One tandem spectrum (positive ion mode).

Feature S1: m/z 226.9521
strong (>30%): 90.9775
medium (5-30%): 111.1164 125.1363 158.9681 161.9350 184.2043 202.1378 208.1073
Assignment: Likely inorganic or metal-containing ion. (p = 0.80). Retention time: 9.9 min.

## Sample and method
MS platform: maXis
Run details: method: C18 reverse phase, positive ESI, maXis Impact HD; run type: blank
Project: HMP cultures full set
Accession: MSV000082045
